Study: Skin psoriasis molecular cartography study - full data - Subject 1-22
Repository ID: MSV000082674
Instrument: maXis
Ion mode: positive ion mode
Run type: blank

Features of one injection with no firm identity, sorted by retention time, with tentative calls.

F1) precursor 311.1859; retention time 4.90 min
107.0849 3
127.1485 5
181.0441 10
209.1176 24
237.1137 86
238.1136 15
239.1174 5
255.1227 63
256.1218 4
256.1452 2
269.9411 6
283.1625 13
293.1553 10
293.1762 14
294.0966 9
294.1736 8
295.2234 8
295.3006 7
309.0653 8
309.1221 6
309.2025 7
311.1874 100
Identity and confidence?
Best ion formula, uncertain: C17H27O5+. This scan alone may not settle the call.
Fragment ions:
- 127.1485 C9H19+
- 209.1176 C12H17O3+
- 237.1137 C13H17O4+ loss of C4H10O
- 255.1227 C13H19O5+ loss of C4H8
- 293.1762 C17H25O4+ loss of H2O
- 311.1874 C17H27O5+ precursor

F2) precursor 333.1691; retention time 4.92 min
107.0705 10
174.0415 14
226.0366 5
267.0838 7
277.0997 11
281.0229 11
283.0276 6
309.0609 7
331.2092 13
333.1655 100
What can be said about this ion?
Best ion formula, uncertain: C17H26NaO5+. Another ion of the same compound would help confirm this.

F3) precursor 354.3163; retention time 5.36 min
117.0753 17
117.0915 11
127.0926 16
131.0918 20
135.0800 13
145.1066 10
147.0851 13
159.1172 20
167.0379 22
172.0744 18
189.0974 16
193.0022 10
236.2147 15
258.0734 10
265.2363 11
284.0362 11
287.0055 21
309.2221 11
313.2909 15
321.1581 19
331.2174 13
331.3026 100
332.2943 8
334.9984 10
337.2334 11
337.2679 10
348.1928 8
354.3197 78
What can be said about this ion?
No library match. No confident formula. Fragments with one fitting formula: 159.1172 C12H15+, 117.0915 C6H13O2+.

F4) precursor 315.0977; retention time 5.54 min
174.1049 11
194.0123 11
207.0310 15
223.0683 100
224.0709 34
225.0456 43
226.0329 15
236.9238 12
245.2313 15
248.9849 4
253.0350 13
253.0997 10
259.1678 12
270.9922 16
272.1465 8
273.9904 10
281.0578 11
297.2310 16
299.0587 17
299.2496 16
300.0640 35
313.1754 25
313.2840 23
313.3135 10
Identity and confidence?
Best ion formula, uncertain: C15H12N6NaO+. Another ion of the same compound would help confirm this. Some main peaks are unassigned, so the spectrum may be mixed.

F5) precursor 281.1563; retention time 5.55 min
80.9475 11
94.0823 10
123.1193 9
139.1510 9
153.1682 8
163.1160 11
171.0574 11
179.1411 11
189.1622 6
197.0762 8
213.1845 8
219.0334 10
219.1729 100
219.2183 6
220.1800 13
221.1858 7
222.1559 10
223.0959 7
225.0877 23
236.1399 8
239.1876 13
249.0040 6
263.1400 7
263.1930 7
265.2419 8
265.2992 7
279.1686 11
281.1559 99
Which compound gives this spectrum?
Best ion formula, uncertain: C16H25O2S+.

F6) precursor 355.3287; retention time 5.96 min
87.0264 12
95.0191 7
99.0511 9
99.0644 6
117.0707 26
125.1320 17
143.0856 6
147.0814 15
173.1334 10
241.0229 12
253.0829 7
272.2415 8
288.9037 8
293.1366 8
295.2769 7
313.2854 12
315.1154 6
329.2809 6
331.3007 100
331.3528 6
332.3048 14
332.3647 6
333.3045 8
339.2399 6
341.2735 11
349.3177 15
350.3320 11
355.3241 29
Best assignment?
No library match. No confident formula. Fragments with one fitting formula: 143.0856 C11H11+, 125.1320 C9H17+, 117.0707 C9H9+.

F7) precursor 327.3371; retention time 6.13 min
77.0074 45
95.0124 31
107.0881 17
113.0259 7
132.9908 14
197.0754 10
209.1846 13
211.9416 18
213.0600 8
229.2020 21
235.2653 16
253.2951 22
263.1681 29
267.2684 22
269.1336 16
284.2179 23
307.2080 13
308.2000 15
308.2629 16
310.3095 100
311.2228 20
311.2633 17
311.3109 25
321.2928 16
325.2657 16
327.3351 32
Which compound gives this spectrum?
Likely formula C20H42N2O ([M+H]+, ion C20H43N2O+). Some main peaks are unassigned, so the spectrum may be mixed.

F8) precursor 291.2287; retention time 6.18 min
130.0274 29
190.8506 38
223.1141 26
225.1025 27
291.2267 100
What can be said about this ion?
The ion is C17H32NaO2+. Another ion of the same compound would help confirm this.

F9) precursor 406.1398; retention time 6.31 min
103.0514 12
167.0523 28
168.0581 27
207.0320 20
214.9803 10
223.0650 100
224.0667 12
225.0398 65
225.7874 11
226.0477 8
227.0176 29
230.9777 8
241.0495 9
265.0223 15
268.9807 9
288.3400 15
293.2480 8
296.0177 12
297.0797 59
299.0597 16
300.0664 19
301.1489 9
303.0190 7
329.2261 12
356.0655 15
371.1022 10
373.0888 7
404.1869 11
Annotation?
Best ion formula, uncertain: C17H25N3NaO5S+.
Fragment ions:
- 167.0523 C9H11OS+
- 168.0581 C7H10N3S+
- 207.0320 C7H11O5S+
- 223.0650 C8H15O5S+
- 241.0495 C9H14NaO4S+
- 297.0797 C14H17O5S+
Structure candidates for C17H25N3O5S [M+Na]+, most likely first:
- Veralipride, C=CCN1CCCC1CNC(=O)c1cc(S(N)(=O)=O)cc(OC)c1OC 0.25
- not listed 0.75

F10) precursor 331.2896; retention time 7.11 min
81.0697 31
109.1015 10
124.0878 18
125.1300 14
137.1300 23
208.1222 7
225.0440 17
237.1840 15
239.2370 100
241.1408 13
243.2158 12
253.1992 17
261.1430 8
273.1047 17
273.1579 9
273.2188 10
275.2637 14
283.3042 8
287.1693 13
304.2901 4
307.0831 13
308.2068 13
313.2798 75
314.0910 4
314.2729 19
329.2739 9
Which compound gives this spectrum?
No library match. No confident formula. Neutral losses: H2O to 313.2798. Fragments with one fitting formula: 109.1015 C8H13+, 81.0697 C6H9+.

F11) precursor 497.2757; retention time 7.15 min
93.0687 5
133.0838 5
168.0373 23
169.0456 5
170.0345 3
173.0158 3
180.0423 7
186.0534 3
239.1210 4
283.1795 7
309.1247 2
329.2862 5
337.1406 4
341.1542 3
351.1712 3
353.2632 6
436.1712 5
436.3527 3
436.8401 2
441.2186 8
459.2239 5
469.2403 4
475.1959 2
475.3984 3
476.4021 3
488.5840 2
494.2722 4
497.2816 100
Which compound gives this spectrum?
The ion is C28H43NaO4P+. Another ion of the same compound would help confirm this.

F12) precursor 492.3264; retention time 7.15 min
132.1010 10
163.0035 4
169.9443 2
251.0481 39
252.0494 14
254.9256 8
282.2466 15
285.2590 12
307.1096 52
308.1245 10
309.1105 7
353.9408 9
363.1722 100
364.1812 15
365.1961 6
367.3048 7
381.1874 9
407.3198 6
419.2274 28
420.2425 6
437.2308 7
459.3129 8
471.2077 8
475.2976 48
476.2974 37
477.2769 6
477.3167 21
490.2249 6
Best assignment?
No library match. Candidate ion formulas, none certain: C27H46N3O3S+ (63% of fragment height). Neutral losses: NH3 to 475.2976.

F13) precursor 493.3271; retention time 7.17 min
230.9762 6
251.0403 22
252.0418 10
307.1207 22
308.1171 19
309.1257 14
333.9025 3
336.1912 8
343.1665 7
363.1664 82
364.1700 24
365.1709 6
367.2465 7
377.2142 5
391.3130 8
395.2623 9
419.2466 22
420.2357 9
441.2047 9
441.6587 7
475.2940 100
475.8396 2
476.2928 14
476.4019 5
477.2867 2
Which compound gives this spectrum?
The ion is C28H47NO4P+. The selected precursor is its M+1 isotope peak.

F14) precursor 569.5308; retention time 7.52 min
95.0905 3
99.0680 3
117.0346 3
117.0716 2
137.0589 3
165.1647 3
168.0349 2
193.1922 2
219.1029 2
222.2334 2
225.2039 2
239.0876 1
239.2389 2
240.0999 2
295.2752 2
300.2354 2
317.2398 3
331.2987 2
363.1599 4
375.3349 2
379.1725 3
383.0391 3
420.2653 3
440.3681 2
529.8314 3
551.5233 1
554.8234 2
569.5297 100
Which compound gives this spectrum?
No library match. No confident formula. Neutral losses: H2O to 551.5233. Fragments with one fitting formula: 165.1647 C12H21+.

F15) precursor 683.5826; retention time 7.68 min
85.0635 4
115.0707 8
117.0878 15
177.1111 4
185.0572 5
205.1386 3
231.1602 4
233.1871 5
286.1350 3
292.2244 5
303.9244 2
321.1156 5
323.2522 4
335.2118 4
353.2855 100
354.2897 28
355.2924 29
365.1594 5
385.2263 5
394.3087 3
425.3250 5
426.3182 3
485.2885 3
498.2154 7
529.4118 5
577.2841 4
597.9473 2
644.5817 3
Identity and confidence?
Best ion formula, uncertain: C36H79N2O9+. Another ion of the same compound would help confirm this.
Fragment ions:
- 233.1871 C11H25N2O3+
- 353.2855 C25H37O+
- 425.3250 C20H45N2O7+

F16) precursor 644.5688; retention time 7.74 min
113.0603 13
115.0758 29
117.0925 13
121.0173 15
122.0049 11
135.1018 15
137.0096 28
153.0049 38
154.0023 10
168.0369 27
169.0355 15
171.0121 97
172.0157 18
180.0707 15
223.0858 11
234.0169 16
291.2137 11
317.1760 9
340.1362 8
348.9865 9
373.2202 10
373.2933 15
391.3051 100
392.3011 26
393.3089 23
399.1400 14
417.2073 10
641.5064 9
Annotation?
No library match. No confident formula. Fragments with one fitting formula: 135.1018 C6H15O3+, 115.0758 C6H11O2+, 113.0603 C6H9O2+.

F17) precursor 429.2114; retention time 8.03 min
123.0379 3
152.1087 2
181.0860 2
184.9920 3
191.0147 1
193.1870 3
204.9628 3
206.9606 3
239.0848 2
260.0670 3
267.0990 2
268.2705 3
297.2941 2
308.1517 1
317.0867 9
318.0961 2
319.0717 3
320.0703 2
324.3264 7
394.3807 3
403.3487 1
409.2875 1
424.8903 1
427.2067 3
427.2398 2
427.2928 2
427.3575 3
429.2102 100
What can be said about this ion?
Best ion formula, uncertain: C20H38NaO4S2+. Another ion of the same compound would help confirm this.

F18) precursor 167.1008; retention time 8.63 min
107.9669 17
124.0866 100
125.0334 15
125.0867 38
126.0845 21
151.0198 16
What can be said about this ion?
The ion is C8H12N3O+. The selected precursor is its M+1 isotope peak.

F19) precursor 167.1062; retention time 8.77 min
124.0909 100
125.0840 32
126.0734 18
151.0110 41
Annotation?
Best ion formula, uncertain: C10H15O2+.
